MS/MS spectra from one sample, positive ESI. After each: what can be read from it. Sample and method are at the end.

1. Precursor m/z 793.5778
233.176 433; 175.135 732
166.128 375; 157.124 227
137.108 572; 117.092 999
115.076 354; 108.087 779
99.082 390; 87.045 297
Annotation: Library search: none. No confident formula. Fragments with one fitting formula: 157.124 C9H17O2+, 137.108 C8H13N2+, 87.045 C4H7O2+. Retention 522 s.

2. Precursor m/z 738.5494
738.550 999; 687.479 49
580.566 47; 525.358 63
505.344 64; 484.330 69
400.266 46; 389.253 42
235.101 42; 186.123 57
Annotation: Tentative composition C40H77NNaO9+. Another ion of the same compound would help confirm this. Retention 520 s.

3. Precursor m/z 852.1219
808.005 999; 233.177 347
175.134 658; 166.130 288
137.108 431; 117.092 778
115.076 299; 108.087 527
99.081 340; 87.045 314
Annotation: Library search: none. No confident formula. Fragments with one fitting formula: 87.045 C4H7O2+. Retention 549 s.

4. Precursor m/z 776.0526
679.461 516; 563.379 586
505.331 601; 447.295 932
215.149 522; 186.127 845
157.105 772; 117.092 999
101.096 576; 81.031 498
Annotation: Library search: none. No confident formula. Retention 509 s.

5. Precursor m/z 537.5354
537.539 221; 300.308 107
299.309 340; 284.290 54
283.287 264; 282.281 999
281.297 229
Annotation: [M+H]+ of C34H68N2O2; a weak lead is N-[2-(hexadecanoylamino)ethyl]hexadecanamide, CCCCCCCCCCCCCCCC(=O)NCCNC(=O)CCCCCCCCCCCCCCC or something close to it. Likely class: Fatty Acyls. Retention 512 s.
Peaks:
- 281.297: C18H37N2+
- 282.281: C18H36NO+
- 299.309: C18H39N2O+
- 537.539: C34H69N2O2+ precursor
Structure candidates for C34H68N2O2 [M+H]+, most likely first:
- N-[2-(hexadecanoylamino)ethyl]hexadecanamide, CCCCCCCCCCCCCCCC(=O)NCCNC(=O)CCCCCCCCCCCCCCC: 65%
- other: 35%

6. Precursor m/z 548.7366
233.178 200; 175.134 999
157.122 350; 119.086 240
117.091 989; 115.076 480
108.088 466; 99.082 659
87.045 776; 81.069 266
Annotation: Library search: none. No confident formula. Fragments with one fitting formula: 119.086 C9H11+, 87.045 C4H7O2+. Retention 538 s.

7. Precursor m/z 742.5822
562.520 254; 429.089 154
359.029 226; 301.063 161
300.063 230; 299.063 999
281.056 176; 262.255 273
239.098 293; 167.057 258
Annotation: Tentative composition C42H80NO9+. Retention 539 s.

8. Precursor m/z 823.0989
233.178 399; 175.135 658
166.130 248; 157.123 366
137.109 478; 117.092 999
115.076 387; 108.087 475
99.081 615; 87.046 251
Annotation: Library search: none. No confident formula. Fragments with one fitting formula: 137.109 C8H13N2+, 87.046 C4H7O2+. Retention 532 s.

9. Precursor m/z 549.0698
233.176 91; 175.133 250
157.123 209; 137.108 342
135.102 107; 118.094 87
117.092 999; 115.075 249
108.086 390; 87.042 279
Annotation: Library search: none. No confident formula. Fragments with one fitting formula: 137.108 C8H13N2+, 135.102 C6H15O3+. Retention 536 s.

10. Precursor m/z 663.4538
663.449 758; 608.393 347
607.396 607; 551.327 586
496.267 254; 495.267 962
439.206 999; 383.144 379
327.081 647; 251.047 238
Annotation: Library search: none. No confident formula. Mass differences fit C4H8 to 607.396. Retention 547 s.

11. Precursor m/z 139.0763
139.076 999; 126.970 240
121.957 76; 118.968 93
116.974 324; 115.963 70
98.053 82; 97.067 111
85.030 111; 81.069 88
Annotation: C8H11O2+; most likely C8H10O2 as [M+H]+. No structure assigned. Retention 515 s.

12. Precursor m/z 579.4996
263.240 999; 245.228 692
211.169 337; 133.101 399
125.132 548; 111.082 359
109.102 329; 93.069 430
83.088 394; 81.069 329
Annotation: Tentative composition C36H67O5+. Retention 531 s.

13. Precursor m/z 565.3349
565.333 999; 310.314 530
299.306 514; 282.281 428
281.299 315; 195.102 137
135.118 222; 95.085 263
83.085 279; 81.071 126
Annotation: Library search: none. No confident formula. Fragments with one fitting formula: 135.118 C10H15+, 83.085 C6H11+, 81.071 C6H9+. Retention 513 s.

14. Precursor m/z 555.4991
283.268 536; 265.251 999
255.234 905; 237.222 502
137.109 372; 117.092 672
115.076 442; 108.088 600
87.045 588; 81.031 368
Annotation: Tentative composition C34H67O5+. A better scan would help confirm this. Retention 539 s.

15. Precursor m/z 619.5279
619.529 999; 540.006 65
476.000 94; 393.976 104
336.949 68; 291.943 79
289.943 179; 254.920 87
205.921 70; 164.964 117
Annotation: Tentative composition C37H72NaO5+. Another ion of the same compound would help confirm this. Retention 530 s.

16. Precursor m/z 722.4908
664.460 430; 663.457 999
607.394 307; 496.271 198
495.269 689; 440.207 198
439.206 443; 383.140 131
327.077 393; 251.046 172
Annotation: Tentative composition C44H69NO5P+. Retention 547 s.
Peaks:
- 439.206: C26H32O4P+
- 495.269: C30H40O4P+
- 607.394: C38H56O4P+
- 663.457: C42H64O4P+ loss of C2H5NO

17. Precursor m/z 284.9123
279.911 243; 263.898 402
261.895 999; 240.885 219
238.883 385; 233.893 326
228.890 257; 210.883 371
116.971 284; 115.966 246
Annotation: Likely inorganic or metal-containing ion. A better scan would help confirm this. Retention 518 s.

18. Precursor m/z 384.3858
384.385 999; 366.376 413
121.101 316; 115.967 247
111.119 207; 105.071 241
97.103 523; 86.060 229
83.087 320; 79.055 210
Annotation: The ion is C24H50NO2+. Retention 529 s.

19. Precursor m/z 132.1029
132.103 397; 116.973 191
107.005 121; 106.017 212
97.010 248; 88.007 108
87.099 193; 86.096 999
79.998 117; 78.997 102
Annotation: The ion is C6H14NO2+. A better scan would help confirm this. Retention 524 s.

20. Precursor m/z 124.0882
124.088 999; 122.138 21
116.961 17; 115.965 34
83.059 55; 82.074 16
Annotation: Tentative composition C6H10N3+. A better scan would help confirm this. Retention 533 s.

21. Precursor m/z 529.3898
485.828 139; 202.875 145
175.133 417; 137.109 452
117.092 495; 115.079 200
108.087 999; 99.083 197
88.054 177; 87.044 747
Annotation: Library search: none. No confident formula. Fragments with one fitting formula: 137.109 C8H13N2+, 87.044 C4H7O2+. Retention 524 s.

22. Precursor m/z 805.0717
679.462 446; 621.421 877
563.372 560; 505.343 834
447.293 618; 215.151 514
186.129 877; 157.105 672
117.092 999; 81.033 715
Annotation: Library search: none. No confident formula. Retention 519 s.

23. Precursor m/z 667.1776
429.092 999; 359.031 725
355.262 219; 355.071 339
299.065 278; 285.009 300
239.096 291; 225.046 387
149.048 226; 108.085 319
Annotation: Likely siloxane background ion. Retention 510 s.

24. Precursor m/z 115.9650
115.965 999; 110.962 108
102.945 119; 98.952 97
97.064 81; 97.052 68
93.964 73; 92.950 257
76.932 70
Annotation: Likely inorganic or metal-containing ion. Retention 542 s.

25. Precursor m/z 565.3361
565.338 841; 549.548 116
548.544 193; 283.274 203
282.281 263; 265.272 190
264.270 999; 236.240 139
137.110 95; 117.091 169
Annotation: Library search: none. No confident formula. Fragments with one fitting formula: 137.110 C8H13N2+. Retention 545 s.

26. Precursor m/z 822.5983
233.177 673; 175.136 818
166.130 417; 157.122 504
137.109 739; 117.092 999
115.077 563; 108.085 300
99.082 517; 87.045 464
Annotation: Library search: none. No confident formula. Fragments with one fitting formula: 137.109 C8H13N2+, 115.077 C6H11O2+, 87.045 C4H7O2+. Retention 533 s.

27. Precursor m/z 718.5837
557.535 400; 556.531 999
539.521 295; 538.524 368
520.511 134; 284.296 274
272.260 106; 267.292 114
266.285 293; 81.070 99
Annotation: Tentatively the lipid HexCer 34:0;O3 (C40H79NO9, [M+H]+). Retention 534 s.
Peaks:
- 81.070: C6H9+
- 266.285: C18H36N+
- 272.260: C16H34NO2+
- 284.296: C18H38NO+
- 520.511: C34H66NO2+
- 538.524: C34H68NO3+
- 539.521: C38H67O+
- 556.531: C34H70NO4+

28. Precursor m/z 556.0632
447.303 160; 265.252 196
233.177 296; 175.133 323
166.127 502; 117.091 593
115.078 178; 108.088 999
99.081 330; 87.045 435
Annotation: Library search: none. No confident formula. Fragments with one fitting formula: 87.045 C4H7O2+. Retention 537 s.

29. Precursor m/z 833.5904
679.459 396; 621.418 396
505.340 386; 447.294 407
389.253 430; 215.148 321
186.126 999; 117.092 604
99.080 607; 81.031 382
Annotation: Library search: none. No confident formula. Retention 534 s.

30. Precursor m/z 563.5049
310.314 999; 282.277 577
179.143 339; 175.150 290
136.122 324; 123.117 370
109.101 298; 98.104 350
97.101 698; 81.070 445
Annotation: Tentative composition C36H67O4+. A better scan would help confirm this. Much of the strong signal is not assigned to this ion. Retention 517 s.

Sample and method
Species: Homo sapiens
Instrument: maXis
Extract: 90% ethanol
Treatment: antibiotic use: <6 months
Material: stool
Clinical group: rotavirus vaccine responder
Cesarean delivery: Yes
Title: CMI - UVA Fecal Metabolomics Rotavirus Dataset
